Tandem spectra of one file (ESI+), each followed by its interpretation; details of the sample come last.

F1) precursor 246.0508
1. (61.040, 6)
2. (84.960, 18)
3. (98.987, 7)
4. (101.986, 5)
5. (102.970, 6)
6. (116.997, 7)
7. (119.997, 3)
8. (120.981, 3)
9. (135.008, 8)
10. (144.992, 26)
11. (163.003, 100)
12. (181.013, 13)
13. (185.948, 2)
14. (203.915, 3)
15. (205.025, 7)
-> Candidate ion formulas, none certain: C11H8N3O4+ 0.19. It comes off at 0.3 min.

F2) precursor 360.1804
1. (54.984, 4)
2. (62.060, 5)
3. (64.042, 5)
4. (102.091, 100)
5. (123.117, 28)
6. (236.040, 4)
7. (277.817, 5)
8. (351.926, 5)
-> Candidate ion formulas, none certain: C20H26NO5+ 0.67. By mass alone: 123.117 C9H15+, 102.091 C5H12NO+. It comes off at 1.1 min.

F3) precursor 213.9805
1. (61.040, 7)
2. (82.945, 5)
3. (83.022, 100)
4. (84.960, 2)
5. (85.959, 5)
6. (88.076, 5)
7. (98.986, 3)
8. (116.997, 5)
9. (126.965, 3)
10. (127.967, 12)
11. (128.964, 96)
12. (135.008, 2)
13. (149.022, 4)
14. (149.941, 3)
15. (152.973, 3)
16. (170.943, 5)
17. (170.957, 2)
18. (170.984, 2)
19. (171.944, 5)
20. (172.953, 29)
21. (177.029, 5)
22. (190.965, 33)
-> Reads as inorganic or metal-containing ion. It comes off at 0.2 min.

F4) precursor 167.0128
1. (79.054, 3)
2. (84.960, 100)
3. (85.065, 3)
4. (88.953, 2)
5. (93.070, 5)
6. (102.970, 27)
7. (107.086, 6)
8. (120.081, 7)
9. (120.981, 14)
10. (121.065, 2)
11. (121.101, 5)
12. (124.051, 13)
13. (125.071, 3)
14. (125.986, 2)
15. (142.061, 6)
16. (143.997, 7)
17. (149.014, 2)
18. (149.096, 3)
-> No annotation. It comes off at 1.9 min.

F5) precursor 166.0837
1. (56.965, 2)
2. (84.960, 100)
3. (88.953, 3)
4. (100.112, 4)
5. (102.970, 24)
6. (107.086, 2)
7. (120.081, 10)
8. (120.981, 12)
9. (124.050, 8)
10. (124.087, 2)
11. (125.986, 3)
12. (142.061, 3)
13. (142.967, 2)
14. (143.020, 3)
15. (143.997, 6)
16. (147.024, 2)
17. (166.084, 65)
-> The ion is C7H13NNaO2+. This ion alone may not settle the call. Much of the strong signal is not assigned to this ion. It comes off at 0.3 min.

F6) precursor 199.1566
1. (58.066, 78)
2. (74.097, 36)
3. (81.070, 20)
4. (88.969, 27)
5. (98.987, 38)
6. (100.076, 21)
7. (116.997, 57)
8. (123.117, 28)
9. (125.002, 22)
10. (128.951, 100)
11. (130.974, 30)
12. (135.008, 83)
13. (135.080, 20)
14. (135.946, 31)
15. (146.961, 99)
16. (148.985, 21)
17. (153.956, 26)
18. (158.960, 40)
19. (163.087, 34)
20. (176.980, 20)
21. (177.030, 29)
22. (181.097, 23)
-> By mass alone: 123.117 C9H15+, 100.076 C5H10NO+, 74.097 C4H12N+, 58.066 C3H8N+. It comes off at 2.0 min.

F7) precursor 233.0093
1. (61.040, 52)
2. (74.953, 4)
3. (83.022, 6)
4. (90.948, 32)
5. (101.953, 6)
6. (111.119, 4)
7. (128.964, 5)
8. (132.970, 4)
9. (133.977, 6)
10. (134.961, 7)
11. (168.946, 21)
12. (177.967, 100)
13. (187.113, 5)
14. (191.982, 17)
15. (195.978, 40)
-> Reads as inorganic or metal-containing ion. It comes off at 0.3 min.

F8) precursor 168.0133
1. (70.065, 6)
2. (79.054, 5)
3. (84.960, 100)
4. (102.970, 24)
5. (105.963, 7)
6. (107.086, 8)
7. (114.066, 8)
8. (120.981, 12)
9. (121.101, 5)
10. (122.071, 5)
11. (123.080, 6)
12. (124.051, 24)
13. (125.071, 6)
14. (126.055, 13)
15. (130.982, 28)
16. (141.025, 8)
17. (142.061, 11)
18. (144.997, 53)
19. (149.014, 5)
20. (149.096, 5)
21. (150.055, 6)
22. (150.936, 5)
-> Reads as inorganic or metal-containing ion. It comes off at 0.4 min.

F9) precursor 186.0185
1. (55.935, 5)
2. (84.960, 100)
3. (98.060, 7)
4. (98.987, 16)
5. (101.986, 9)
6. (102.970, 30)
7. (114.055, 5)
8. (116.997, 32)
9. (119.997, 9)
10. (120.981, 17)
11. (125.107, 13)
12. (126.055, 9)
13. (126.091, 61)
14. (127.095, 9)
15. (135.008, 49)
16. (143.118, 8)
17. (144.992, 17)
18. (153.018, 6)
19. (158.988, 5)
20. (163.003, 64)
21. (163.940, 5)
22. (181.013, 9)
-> Not annotated. It comes off at 1.2 min.

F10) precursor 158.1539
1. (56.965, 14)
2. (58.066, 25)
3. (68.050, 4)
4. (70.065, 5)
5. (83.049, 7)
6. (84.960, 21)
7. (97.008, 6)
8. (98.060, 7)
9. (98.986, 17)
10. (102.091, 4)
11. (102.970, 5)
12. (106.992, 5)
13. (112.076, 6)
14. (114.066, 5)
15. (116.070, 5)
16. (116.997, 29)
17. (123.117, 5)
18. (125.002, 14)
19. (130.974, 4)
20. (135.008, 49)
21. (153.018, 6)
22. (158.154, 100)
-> The ion is C9H20NO+. This scan alone may not settle the call. It comes off at 0.3 min.

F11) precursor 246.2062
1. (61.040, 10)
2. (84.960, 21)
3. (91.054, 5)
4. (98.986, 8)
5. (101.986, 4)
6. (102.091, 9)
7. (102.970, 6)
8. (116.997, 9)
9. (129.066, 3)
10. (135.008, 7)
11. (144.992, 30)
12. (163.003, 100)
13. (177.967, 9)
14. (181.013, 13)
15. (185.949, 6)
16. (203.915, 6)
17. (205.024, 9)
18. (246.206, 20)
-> Tentative composition C13H28NO3+. Much of the strong signal is not assigned to this ion. It comes off at 0.4 min.

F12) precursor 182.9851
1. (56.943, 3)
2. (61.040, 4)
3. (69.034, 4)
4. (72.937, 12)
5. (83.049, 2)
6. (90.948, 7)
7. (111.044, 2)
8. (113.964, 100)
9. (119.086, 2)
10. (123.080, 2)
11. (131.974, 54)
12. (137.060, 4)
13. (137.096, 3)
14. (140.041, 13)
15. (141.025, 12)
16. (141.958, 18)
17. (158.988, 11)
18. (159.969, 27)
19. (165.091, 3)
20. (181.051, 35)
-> Reads as inorganic or metal-containing ion. It comes off at 1.1 min.

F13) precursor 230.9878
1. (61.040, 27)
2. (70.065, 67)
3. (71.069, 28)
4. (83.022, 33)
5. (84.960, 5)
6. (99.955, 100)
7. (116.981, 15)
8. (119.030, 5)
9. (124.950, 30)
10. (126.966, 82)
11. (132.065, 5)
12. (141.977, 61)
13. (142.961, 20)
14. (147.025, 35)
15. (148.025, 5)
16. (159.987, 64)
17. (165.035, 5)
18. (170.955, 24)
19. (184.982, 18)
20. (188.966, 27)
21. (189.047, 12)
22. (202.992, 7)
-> Neutral losses: CH2O2 to 184.982. It comes off at 0.3 min.

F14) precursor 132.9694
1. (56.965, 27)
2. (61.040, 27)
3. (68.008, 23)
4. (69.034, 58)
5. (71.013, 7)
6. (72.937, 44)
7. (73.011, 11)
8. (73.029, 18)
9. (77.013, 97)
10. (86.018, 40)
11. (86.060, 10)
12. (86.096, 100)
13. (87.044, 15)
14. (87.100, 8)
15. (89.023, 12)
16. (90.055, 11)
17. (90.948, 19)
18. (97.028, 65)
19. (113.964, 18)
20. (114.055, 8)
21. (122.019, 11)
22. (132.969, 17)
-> Not annotated. It comes off at 1.7 min.

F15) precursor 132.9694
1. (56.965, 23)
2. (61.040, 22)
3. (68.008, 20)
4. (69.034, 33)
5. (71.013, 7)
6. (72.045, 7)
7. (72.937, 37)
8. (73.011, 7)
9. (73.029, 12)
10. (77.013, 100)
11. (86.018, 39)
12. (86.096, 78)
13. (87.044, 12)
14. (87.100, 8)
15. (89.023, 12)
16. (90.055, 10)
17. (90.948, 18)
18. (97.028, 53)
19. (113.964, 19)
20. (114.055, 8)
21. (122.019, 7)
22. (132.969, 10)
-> No confident match or formula. It comes off at 1.2 min.

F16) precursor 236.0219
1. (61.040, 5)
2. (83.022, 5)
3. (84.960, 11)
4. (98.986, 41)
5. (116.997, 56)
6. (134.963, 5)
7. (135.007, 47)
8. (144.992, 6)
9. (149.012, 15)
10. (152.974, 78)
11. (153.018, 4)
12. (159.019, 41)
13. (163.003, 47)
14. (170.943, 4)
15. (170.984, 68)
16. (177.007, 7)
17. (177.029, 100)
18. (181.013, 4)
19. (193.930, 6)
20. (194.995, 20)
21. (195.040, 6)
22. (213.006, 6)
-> Reads as calcium adduct ion (CaC7H8N4O3+). It comes off at 0.3 min.

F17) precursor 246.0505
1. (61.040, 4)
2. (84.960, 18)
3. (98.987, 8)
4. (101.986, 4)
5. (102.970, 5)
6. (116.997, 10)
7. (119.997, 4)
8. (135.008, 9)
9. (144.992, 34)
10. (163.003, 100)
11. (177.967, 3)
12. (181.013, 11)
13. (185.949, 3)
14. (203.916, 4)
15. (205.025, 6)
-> Candidate ion formulas, none certain: C7H14NNaO5P+ 0.10. It comes off at 2.1 min.

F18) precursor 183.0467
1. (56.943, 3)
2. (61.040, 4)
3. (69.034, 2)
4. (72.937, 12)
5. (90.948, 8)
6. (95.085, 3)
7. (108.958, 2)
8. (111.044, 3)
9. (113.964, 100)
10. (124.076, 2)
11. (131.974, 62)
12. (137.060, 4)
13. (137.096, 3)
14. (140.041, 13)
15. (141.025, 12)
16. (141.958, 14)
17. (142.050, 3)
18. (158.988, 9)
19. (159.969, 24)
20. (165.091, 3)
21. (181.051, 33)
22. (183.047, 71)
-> Reads as iron adduct ion (FeC8H15O+). It comes off at 1.2 min.

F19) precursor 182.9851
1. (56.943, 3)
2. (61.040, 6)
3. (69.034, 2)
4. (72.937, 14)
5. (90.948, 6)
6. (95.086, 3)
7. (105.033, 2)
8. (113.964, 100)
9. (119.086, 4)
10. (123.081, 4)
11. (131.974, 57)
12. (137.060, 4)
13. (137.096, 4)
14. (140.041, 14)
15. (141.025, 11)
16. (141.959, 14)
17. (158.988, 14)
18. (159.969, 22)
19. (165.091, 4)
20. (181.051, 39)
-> Reads as inorganic or metal-containing ion. It comes off at 1.8 min.

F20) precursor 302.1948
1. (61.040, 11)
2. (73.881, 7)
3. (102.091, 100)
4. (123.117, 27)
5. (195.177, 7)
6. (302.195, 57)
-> C15H28NO5+; most likely C15H27NO5 as [M+H]+. No structure assigned. This scan alone may not settle the call. It comes off at 0.8 min.
Peak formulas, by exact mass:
- 102.091 C5H12NO+
- 123.117 C9H15+ (loss of C6H13NO5)
- 302.195 C15H28NO5+ precursor
Structure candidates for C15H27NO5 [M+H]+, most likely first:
- CC1(C)CC(OC(=O)CCC(=O)O)CC(C)(C)N1CCO: 46%
- CC1(C)CC(O)CC(C)(C)N1CCOC(=O)CCC(=O)O: 3%
- CCON1C(C)(C)CC(OC(=O)CCC(=O)O)CC1(C)C: 3%
- other: 48%

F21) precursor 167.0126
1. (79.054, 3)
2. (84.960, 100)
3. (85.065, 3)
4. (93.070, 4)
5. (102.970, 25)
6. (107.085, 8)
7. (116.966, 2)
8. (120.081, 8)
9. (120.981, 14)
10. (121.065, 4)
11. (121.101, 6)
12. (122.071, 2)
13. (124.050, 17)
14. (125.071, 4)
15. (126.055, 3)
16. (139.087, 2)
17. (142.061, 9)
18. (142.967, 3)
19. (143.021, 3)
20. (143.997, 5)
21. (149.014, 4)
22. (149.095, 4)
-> No annotation. It comes off at 0.9 min.

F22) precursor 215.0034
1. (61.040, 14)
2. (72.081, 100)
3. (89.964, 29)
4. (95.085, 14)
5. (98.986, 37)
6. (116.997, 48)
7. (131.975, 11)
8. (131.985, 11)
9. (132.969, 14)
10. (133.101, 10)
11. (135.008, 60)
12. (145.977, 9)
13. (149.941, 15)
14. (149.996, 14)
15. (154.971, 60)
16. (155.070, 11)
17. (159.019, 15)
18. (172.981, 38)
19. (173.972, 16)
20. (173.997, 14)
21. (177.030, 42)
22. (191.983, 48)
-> No confident match or formula. It comes off at 0.8 min.

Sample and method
Acquired on: Q Exactive
Sample metadata: method: C18 RP-UHPLC, positive mode, Q Exactive; run type: blank
Project: IIN - Seed Urine Data
